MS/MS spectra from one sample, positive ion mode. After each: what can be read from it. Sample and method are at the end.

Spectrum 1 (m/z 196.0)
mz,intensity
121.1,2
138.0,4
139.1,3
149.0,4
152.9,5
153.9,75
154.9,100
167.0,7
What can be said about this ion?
Reads as inorganic or metal-containing ion. This scan alone may not settle the call. Elutes at 23.8 min.

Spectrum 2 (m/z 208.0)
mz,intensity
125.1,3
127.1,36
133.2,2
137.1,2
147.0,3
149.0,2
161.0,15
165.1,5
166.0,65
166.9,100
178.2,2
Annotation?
Reads as inorganic or metal-containing ion. This scan alone may not settle the call. Elutes at 23.8 min.

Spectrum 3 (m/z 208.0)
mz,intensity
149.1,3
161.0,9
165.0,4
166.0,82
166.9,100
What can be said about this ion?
Reads as inorganic or metal-containing ion. This scan alone may not settle the call. Elutes at 23.8 min.

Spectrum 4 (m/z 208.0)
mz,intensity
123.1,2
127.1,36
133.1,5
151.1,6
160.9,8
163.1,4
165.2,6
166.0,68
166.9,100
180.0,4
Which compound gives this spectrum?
Reads as inorganic or metal-containing ion. This scan alone may not settle the call. Elutes at 23.8 min.

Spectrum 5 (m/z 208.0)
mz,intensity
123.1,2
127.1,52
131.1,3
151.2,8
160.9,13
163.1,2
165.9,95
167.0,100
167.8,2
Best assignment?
Reads as inorganic or metal-containing ion. This scan alone may not settle the call. Elutes at 23.8 min.

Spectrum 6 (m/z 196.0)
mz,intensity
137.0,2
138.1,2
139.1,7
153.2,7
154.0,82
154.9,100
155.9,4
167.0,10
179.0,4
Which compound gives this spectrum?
Reads as inorganic or metal-containing ion. This scan alone may not settle the call. Elutes at 23.8 min.

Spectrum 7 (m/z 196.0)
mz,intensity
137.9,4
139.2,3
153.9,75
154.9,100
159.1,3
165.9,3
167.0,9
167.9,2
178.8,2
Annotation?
Reads as inorganic or metal-containing ion. This scan alone may not settle the call. Elutes at 23.8 min.

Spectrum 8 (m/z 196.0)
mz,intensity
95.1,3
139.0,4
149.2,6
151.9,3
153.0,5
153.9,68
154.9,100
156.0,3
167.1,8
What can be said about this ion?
Reads as inorganic or metal-containing ion. This scan alone may not settle the call. Elutes at 23.8 min.

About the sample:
Source: Thalassiosira pseudonana
MS platform: Thermo Scientific LTQ FT Ultra
Preparation in this study: Extracts reconstituted in 90:10 water:acetonitrile; reverse-phase Synergi Fusion-RP column; LTQ FT Ultra, ESI positive, m/z 100-1000.
Method: reverse phase LC, LTQ FT Ultra, ESI positive
Extract: 90:10 water:acetonitrile
Title: MetaboLights MTBLS144 - GNPS Dissolved organic matter produced by Thalassiosira pseudonana
Tags: Thalassiosira pseudonana
MassIVE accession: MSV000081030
